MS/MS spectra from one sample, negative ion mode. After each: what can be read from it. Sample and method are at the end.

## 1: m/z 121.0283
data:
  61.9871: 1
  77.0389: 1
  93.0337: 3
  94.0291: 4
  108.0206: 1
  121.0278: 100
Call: Losses from the precursor: CO to 93.0337, CO2 to 77.0389. The ion is C7H5O2-.

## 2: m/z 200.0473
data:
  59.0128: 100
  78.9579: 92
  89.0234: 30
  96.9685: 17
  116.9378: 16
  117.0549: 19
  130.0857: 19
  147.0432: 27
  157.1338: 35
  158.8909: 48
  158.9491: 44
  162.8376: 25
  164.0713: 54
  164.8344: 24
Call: Peaks explained: 78.9579 CClO2-, 59.0128 C2H3O2-. Tentative composition C9H11ClNO2-.

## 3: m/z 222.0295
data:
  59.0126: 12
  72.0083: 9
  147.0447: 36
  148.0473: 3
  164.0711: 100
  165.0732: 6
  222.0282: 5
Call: By mass alone: 72.0083 C2H2NO2-. Formula: undetermined. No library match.

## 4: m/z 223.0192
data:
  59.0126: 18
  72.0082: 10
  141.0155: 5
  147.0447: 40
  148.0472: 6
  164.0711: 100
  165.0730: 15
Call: By mass alone: 72.0082 C2H2NO2-, 59.0126 C2H3O2-. Formula: undetermined. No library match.

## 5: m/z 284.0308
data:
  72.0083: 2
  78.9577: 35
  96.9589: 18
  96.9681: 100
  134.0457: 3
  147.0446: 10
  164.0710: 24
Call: Reads as inorganic or metal-containing ion. (p = 0.80).

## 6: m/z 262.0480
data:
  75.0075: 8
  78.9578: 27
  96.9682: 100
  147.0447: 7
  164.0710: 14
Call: Losses from the precursor: H3PO4 to 164.0710. Fragments: 164.0710 C9H10NO2-, 96.9682 H2O4P-, 78.9578 O3P-, 75.0075 C2H3O3-. Ion C9H13NO6P-, likely [M-H]- of C9H14NO6P; structure open. (p = 0.77).

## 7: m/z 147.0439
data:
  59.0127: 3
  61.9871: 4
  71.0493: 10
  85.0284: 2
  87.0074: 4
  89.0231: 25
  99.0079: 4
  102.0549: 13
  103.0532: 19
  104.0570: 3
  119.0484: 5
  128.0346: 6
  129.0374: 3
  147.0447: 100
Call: Losses from the precursor: CO to 119.0484, CO2 to 103.0532. The ion is C9H7O2-.

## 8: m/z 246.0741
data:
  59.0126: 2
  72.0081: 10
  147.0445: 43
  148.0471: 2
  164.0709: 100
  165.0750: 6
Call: By mass alone: 72.0081 C2H2NO2-. Candidate ion formulas, none certain: C13H12NO4- (75% of fragment height). Top candidate: [M-H]- of C13H13NO4. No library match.

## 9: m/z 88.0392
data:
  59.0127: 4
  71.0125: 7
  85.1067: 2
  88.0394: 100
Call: Losses from the precursor: NH3 to 71.0125. Ion C3H6NO2-, likely [M-H]- of C3H7NO2; structure open. This scan alone may not settle the call. (p = 0.81).

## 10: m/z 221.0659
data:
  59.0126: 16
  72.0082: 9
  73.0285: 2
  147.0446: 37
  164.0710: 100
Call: Losses from the precursor: C6H10O5 to 59.0126. Tentative composition C8H13O7-. Some main peaks are unassigned, so the spectrum may be mixed.

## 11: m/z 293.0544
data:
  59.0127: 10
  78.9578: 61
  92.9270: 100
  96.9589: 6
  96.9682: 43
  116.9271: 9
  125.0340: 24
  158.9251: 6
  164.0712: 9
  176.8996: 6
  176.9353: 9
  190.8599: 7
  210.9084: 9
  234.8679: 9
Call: By mass alone: 125.0340 C5H5N2O2-, 59.0127 C2H3O2-. Formula: undetermined. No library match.

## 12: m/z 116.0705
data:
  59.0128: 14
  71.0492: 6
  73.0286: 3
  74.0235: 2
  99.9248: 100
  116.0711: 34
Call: The ion is C5H10NO2-. Some main peaks are unassigned, so the spectrum may be mixed.

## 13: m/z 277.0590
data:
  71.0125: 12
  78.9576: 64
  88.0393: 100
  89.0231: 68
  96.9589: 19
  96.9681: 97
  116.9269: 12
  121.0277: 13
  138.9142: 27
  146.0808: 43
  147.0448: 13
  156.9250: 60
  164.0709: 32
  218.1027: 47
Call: By mass alone: 146.0808 C6H12NO3-, 89.0231 C3H5O3-, 88.0393 C3H6NO2-, 71.0125 C3H3O2-. Commonly read as 89.0231 (lactate), though other structures fit. Formula: undetermined. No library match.

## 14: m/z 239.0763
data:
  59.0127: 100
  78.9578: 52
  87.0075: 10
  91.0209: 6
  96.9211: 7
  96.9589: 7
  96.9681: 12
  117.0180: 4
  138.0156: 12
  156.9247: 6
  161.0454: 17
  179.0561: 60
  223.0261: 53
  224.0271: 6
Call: Losses from the precursor: C6H12O6 to 59.0127. The ion is C8H15O8-.

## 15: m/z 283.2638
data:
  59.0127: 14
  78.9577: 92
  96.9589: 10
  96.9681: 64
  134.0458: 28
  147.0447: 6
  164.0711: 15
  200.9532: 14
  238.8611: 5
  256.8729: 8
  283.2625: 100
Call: Ion C18H35O2-, likely [M-H]- of C18H36O2; structure open. Some main peaks are unassigned, so the spectrum may be mixed.

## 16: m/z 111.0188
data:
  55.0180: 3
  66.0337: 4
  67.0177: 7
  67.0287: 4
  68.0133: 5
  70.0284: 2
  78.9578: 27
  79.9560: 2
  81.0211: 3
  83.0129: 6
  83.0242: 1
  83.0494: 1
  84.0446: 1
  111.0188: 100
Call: Losses from the precursor: HNCO to 68.0133, CO2 to 67.0287. Ion C4H3N2O2-, likely [M-H]- of C4H4N2O2; structure open.

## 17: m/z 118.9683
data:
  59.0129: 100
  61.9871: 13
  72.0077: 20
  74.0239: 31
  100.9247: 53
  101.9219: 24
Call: Formula: undetermined. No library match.

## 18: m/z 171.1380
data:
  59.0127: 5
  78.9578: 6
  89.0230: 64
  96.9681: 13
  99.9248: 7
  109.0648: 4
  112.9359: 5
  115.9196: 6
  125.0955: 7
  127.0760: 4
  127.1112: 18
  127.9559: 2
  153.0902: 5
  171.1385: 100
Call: Losses from the precursor: C2H6O to 125.0955. Fragments: 127.1112 C8H15O-, 125.0955 C8H13O-. Ion C10H19O2-, likely [M-H]- of C10H20O2; structure open.

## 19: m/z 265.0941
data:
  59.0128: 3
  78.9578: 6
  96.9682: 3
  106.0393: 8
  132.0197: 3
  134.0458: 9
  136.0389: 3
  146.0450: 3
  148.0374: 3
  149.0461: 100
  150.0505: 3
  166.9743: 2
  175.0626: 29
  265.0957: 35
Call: Tentative composition C11H13N4O4-. (p = 0.60).
Ranked candidates for C11H14N4O4 [M-H]-: Nc1cc2c(ncn2C2CC(O)C(CO)O2)c(=O)[nH]1: 30% | Nc1nc2c(ccn2C2CC(O)C(CO)O2)c(=O)[nH]1: 11% | O=C1CNC=Nc2c1ncn2C1CC(O)C(CO)O1: 5% | not listed: 54%

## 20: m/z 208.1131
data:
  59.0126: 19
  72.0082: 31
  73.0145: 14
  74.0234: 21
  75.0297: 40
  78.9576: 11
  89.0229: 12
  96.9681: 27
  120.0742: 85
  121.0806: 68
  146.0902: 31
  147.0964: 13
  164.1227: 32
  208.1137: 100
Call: Losses from the precursor: CO2 to 164.1227. By mass alone: 74.0234 C2H4NO2-, 59.0126 C2H3O2-. Commonly read as 74.0234 (glycinate), though other structures fit. Formula: undetermined. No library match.

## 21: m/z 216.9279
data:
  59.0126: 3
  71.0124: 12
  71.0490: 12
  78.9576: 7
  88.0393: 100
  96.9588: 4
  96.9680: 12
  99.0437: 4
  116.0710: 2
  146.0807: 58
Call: Formula: undetermined. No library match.

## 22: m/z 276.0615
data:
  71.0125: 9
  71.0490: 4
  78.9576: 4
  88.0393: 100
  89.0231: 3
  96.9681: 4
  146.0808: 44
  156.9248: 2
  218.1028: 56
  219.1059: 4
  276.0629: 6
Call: Tentative composition C9H16ClNNaO5-. This ion alone may not settle the call. (p = 0.90).

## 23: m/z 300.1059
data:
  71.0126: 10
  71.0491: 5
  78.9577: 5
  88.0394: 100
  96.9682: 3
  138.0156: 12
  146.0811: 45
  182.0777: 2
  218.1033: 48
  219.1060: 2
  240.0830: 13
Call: Losses from the precursor: C2H4O2 to 240.0830. By mass alone: 146.0811 C6H12NO3-, 88.0394 C3H6NO2-, 71.0126 C3H3O2-. Formula: undetermined. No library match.

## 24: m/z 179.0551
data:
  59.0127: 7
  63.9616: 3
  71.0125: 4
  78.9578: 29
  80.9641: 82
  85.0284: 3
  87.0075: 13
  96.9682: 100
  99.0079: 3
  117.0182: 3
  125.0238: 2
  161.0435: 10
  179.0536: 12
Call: The ion is C6H11O6-. Some main peaks are unassigned, so the spectrum may be mixed.

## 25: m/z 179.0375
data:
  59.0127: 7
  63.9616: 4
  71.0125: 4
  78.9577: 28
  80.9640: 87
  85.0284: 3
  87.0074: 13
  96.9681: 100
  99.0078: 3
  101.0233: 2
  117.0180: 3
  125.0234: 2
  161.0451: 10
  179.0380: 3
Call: Tentative composition C6H11O4S-. Some main peaks are unassigned, so the spectrum may be mixed.

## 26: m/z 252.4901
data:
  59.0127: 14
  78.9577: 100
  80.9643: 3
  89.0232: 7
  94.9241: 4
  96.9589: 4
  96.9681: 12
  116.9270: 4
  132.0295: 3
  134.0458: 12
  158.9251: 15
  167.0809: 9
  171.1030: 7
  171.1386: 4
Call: Formula: undetermined. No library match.

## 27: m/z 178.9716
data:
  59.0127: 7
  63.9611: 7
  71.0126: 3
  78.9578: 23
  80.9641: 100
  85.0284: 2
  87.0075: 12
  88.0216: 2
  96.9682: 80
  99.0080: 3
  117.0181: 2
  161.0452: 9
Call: Probably not a sample metabolite as such: salt cluster ion, C2H5O6PNa-. (p = 0.89).

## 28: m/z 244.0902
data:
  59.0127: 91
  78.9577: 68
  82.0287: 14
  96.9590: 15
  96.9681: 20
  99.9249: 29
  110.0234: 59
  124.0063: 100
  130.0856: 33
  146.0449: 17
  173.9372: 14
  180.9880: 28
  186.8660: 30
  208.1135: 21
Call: Losses from the precursor: HCl to 208.1135. By mass alone: 59.0127 C2H3O2-. Formula: undetermined. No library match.

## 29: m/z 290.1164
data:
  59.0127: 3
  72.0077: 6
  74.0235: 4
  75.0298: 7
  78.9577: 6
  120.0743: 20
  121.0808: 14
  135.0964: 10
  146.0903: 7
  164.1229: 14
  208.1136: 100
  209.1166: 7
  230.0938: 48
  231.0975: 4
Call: Losses from the precursor: C2H4O2 to 230.0938. By mass alone: 72.0077 C2H2NO2-. Formula: undetermined. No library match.

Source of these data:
Species named by the depositors: Rattus norvegicus
Mass spectrometer: Thermo Q Exactive HF-X Orbitrap
Run details: method: negative ion mode, reversed phase HSS T3; chromatography: Reversed phase; ACQUITY UPLC HSS T3 (100 x 2.1mm,1.8um); material: Rat H9C2 cell line
Project: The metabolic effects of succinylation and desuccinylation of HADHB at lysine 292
